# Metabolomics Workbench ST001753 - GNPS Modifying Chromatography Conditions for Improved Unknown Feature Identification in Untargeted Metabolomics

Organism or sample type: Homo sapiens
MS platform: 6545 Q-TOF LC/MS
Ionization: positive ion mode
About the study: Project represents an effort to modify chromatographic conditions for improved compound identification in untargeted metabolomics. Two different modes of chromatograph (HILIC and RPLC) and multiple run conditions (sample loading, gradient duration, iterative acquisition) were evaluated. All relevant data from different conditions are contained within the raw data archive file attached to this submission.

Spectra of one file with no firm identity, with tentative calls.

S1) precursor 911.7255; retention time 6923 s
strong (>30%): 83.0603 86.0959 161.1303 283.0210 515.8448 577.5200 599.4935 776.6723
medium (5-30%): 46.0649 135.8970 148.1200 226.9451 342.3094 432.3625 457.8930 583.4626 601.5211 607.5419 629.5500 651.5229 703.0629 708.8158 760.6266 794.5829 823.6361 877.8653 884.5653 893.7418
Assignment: Small ions: 86.0959 C5H12N+, 83.0603 C4H7N2+, 46.0649 C2H8N+. Possible markers: 86.0959 (leucine or isoleucine immonium).

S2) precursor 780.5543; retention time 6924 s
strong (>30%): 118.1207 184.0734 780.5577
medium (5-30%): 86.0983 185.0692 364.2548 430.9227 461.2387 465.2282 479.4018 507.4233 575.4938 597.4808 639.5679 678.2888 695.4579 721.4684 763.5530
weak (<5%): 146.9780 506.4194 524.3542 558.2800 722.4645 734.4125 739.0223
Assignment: Tentative composition C44H79NO8P+.

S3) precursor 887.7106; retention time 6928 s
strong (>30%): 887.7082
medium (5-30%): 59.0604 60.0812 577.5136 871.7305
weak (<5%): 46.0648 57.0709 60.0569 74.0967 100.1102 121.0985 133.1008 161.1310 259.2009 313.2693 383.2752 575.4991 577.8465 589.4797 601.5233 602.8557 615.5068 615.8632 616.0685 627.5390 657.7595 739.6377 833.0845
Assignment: Small ions: 133.1008 C10H13+, 74.0967 C4H12N+, 60.0812 C3H10N+, 59.0604 C2H7N2+, 57.0709 C4H9+, 46.0648 C2H8N+.

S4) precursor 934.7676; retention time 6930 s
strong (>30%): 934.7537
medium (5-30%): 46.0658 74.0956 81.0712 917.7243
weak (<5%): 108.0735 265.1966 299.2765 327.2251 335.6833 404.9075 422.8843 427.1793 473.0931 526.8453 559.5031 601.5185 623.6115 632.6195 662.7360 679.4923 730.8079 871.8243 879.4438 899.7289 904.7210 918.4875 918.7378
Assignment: Losses from the precursor: H2O + NH3 to 899.7289. Small ions: 74.0956 C4H12N+, 46.0658 C2H8N+.

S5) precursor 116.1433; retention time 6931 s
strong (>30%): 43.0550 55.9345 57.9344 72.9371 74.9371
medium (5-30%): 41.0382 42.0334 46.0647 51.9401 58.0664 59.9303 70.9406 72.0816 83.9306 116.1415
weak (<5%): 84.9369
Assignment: C7H18N+; most likely C7H17N as [M+H]+. No structure assigned. Much of the strong signal is not assigned to this ion.

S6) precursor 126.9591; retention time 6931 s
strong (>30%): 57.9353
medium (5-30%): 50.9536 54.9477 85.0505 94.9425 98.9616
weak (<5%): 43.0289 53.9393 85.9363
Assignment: Reads as inorganic or metal-containing ion. Estimated probability 0.80.

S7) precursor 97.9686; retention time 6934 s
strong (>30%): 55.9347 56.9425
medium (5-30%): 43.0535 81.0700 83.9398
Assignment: Reads as inorganic or metal-containing ion. Estimated probability 0.80.

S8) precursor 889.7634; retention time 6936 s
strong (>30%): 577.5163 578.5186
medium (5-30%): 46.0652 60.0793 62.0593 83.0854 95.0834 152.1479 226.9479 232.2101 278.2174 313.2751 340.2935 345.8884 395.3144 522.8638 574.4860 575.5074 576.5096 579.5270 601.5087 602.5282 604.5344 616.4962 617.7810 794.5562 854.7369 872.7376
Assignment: Losses from the precursor: NH3 to 872.7376. Small ions: 83.0854 C6H11+, 62.0593 C2H8NO+, 46.0652 C2H8N+.
